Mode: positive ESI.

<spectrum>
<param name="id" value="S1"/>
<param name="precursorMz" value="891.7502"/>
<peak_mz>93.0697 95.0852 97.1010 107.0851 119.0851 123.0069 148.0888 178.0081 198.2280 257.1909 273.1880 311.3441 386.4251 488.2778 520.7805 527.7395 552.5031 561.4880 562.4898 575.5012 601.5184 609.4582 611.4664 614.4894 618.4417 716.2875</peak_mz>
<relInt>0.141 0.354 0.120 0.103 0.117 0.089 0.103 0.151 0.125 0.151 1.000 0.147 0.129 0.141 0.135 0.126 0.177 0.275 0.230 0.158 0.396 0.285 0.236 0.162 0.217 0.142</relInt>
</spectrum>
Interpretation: Tentative composition C50H104N2O8P+. Another ion of the same compound would help confirm this. The spectrum may be mixed. Observed at 9.2 min. CE 35.

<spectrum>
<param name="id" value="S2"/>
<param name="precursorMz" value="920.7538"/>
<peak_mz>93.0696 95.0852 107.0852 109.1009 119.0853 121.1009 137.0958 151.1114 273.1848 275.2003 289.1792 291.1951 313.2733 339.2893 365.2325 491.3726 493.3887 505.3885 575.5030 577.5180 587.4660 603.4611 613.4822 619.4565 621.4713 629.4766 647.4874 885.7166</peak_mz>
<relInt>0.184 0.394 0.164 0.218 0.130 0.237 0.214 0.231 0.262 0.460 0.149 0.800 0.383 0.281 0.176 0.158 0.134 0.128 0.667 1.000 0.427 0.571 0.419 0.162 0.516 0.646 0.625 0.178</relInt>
<ann>"C7H9+" "C7H11+" "C8H11+" "C8H13+" "C9H11+" "C9H13+" "C9H13O+" "C10H15O+" "C18H25O2+" "C18H27O2+" "C18H25O3+" "C18H27O3+" "C19H37O3+" "C21H39O3+" "C21H33O5+" "C30H51O5+" "C30H53O5+" "C31H53O5+" "C37H67O4+" "C37H69O4+" "C37H63O5+" "C37H63O6+" "" "C37H63O7+" "C37H65O7+" "" "C39H67O7+" "C55H97O8+ loss of H2O + NH3"</ann>
</spectrum>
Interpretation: Ion C55H102NO9+, likely [M+NH4]+ of C55H98O9; structure open. Likely class: Glycerolipids. Observed at 9.4 min. CE 35.

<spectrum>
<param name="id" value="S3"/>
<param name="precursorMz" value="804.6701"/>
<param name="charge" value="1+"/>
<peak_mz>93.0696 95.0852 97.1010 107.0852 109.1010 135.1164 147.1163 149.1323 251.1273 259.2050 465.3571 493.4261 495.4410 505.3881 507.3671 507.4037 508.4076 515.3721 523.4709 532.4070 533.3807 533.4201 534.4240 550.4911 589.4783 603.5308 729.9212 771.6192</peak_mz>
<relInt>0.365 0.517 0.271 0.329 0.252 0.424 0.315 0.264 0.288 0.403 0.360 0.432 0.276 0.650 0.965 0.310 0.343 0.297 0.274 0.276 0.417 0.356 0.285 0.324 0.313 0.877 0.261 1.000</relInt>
<ann>"C7H9+" "C7H11+" "C7H13+" "C8H11+" "C8H13+" "C10H15+" "C11H15+" "C11H17+" "C14H19O4+" "C18H27O+" "C28H49O5+" "" "C31H59O4+" "C31H53O5+" "C30H51O6+" "C31H55O5+" "" "" "C33H63O4+" "" "C32H53O6+" "C33H57O5+" "" "" "" "" "" ""</ann>
</spectrum>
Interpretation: Tentative composition C49H90NO7+. A better scan would help confirm this. Observed at 9.2 min. CE 35.

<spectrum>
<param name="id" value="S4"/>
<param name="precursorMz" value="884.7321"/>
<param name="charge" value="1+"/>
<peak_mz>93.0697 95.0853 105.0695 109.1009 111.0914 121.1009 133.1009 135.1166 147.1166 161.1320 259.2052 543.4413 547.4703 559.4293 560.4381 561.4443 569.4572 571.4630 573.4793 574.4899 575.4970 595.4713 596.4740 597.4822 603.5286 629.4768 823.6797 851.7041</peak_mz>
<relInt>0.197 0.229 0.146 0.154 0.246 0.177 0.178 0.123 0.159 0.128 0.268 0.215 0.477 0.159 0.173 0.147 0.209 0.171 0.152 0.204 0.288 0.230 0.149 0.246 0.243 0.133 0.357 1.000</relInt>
<ann>"C7H9+" "C7H11+" "C8H9+" "C8H13+" "" "C9H13+" "C10H13+" "C10H15+" "C11H15+" "C12H17+" "C18H27O+" "C35H59O4+" "C35H63O4+" "" "" "" "C37H61O4+" "" "" "" "" "C39H63O4+" "" "" "" "C39H65O6+" "C53H91O6+ loss of C2H7NO" ""</ann>
</spectrum>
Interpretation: Tentative composition C55H98NO7+. Another ion of the same compound would help confirm this. Observed at 9.4 min. CE 35.

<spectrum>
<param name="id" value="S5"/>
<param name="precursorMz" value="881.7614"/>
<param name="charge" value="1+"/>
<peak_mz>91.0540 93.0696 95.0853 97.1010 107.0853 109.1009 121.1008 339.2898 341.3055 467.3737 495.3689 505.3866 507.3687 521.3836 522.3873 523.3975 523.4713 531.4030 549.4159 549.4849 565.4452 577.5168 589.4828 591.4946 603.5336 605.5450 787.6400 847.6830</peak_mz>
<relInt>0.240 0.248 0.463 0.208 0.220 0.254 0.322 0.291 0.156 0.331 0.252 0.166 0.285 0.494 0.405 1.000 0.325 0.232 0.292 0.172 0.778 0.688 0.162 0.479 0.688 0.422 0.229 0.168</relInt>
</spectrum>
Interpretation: Small ions: 121.1008 C9H13+, 109.1009 C8H13+, 107.0853 C8H11+, 97.1010 C7H13+, 95.0853 C7H11+, 93.0696 C7H9+, 91.0540 C7H7+. Commonly read as 91.0540 (benzyl or tropylium), though other structures fit. Observed at 9.2 min. CE 35.

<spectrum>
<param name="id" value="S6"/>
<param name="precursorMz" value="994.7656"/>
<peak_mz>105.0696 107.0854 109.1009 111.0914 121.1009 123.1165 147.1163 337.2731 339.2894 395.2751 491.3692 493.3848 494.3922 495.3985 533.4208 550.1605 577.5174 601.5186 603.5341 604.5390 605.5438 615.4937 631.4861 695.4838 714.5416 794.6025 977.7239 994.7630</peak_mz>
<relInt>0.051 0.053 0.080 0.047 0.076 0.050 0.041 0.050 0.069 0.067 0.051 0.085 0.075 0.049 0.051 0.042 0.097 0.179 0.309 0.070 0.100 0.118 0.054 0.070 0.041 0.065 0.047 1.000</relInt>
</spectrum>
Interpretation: Small ions: 147.1163 C11H15+, 123.1165 C9H15+, 121.1009 C9H13+, 111.0914 C6H11N2+, 109.1009 C8H13+, 107.0854 C8H11+, 105.0696 C8H9+. The spectrum may be mixed. Observed at 9.3 min. CE 35.

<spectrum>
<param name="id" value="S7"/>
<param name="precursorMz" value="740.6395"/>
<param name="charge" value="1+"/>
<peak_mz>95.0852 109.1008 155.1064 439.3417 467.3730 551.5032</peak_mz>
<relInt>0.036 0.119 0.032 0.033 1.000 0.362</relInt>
<ann>"" "C8H13+" "" "" "C28H51O5+" "C35H67O4+"</ann>
</spectrum>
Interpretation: Tentative composition C44H86NO7+. Observed at 9.4 min. CE 35.

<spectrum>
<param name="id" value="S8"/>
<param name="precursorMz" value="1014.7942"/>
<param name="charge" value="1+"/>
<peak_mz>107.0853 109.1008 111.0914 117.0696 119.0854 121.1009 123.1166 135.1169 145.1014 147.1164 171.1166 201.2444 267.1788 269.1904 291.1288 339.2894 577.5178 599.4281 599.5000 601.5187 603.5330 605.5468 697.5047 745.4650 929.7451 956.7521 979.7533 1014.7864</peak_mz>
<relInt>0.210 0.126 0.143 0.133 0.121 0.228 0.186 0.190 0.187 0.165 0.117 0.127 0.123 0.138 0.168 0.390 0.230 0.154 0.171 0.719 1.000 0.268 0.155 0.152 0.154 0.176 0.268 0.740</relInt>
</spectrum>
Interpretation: Precursor loses H2O + NH3 to 979.7533. Small ions: 171.1166 C13H15+, 147.1164 C11H15+, 145.1014 C11H13+, 135.1169 C10H15+, 123.1166 C9H15+, 121.1009 C9H13+, 119.0854 C9H11+, 117.0696 C9H9+, 111.0914 C6H11N2+, 109.1008 C8H13+, 107.0853 C8H11+. Observed at 9.3 min. CE 35.

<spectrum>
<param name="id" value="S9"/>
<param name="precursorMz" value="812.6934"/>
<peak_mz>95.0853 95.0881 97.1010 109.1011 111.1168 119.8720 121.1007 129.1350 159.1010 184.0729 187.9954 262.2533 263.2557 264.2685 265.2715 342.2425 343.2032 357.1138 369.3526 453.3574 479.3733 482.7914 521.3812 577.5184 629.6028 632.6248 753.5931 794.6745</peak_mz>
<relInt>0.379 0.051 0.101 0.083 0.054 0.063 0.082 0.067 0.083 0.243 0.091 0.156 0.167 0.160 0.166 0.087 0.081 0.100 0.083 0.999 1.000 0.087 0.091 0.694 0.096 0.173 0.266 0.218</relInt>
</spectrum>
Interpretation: Small ions: 159.1010 C8H15O3+, 121.1007 C9H13+, 111.1168 C8H15+, 109.1011 C8H13+, 97.1010 C7H13+, 95.0853 C7H11+. Observed at 9.3 min. CE 35.

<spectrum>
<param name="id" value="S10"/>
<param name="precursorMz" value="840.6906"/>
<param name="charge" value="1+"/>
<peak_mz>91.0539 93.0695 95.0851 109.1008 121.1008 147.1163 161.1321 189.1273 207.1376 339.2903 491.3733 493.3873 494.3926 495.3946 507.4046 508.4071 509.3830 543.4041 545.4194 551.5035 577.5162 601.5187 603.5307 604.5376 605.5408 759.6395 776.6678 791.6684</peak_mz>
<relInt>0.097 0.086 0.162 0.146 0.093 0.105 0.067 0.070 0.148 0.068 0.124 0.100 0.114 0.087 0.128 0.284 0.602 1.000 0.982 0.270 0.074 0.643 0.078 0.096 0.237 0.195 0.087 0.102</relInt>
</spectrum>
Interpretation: Small ions: 161.1321 C12H17+, 147.1163 C11H15+, 121.1008 C9H13+, 109.1008 C8H13+, 95.0851 C7H11+, 93.0695 C7H9+, 91.0539 C7H7+. Observed at 9.2 min. CE 35.

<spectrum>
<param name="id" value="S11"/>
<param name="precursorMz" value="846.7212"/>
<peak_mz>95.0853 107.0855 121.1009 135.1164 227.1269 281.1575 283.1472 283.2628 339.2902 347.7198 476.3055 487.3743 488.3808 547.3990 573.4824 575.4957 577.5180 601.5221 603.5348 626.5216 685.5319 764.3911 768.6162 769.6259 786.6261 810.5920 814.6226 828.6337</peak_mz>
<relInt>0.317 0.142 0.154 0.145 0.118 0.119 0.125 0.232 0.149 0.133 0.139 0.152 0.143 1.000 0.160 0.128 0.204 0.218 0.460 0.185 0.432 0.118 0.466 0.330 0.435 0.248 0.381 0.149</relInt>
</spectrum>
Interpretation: Small ions: 135.1164 C10H15+, 121.1009 C9H13+, 107.0855 C8H11+, 95.0853 C7H11+. Observed at 9.2 min. CE 35.

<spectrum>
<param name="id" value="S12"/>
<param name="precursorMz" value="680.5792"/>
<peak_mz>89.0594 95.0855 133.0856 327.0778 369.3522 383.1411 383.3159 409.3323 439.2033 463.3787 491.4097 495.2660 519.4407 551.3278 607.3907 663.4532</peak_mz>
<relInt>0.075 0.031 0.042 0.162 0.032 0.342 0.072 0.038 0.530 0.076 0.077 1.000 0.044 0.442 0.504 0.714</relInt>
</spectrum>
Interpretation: Tentative composition C41H78NO6+. Some main peaks are unassigned, so the spectrum may be mixed. The spectrum may be mixed. Observed at 9.4 min. CE 35.

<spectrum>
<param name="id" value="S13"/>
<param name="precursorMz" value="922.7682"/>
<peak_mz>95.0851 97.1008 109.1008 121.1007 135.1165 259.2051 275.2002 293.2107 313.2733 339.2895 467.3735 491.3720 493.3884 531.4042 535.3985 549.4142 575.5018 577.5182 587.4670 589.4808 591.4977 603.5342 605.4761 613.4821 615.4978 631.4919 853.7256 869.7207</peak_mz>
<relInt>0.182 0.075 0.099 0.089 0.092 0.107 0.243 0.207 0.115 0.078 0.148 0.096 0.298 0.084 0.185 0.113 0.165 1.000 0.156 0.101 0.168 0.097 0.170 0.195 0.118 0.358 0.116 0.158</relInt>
<ann>"C7H11+" "C7H13+" "C8H13+" "C9H13+" "C10H15+" "C18H27O+" "C18H27O2+" "C18H29O3+" "C19H37O3+" "C21H39O3+" "C28H51O5+" "C30H51O5+" "C30H53O5+" "" "C32H55O6+" "C33H57O6+" "C37H67O4+" "C37H69O4+" "" "C37H65O5+" "C37H67O5+" "C39H71O4+" "C37H65O6+" "" "" "" "" "C55H97O7+ loss of 2 H2O + NH3"</ann>
</spectrum>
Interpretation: Ion C55H104NO9+, likely [M+NH4]+ of C55H100O9; structure open. Observed at 9.3 min. CE 35.

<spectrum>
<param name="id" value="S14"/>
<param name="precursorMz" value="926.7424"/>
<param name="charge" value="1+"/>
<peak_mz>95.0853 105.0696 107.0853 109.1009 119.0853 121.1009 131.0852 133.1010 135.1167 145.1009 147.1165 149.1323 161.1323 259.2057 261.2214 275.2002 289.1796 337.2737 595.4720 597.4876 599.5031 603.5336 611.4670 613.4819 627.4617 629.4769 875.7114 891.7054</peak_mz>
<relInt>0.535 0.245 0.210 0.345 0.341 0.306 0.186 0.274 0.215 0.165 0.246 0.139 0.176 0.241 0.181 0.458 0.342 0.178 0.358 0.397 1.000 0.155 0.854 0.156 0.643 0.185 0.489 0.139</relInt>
<ann>"C7H11+" "C8H9+" "C8H11+" "C8H13+" "C9H11+" "C9H13+" "C10H11+" "C10H13+" "C10H15+" "C11H13+" "C11H15+" "C11H17+" "C12H17+" "C18H27O+" "C18H29O+" "C18H27O2+" "C18H25O3+" "C21H37O3+" "C39H63O4+" "C39H65O4+" "C39H67O4+" "C39H71O4+" "C39H63O5+" "C39H65O5+" "C39H63O6+" "C39H65O6+" "" "C57H95O7+ loss of H2O + NH3"</ann>
</spectrum>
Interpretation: Tentative composition C57H100NO8+. Observed at 9.4 min. CE 35.

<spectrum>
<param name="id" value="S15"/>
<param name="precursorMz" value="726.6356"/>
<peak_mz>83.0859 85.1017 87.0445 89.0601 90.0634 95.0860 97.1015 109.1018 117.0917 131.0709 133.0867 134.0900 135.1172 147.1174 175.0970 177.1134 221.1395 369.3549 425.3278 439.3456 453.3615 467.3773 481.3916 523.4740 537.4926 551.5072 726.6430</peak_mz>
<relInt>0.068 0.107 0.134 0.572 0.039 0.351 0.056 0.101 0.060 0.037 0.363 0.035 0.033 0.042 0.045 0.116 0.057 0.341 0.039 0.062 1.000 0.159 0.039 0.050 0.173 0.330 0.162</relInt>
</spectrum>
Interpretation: Small ions: 97.1015 C7H13+, 83.0859 C6H11+. The spectrum may be mixed. Observed at 9.2 min. CE 35.

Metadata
Organism: Homo sapiens
Instrument: Obitrap ID-X Tribrid
Study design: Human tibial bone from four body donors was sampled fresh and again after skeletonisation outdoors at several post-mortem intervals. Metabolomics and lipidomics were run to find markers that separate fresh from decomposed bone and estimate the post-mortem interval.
Decomposition stage: Fresh
Time: 2-10 days (fresh, pre-placement)
Clinical group: deceased body donor
Material: tibial bone
Method: reversed-phase C18, positive ESI, lipidomics
Dataset: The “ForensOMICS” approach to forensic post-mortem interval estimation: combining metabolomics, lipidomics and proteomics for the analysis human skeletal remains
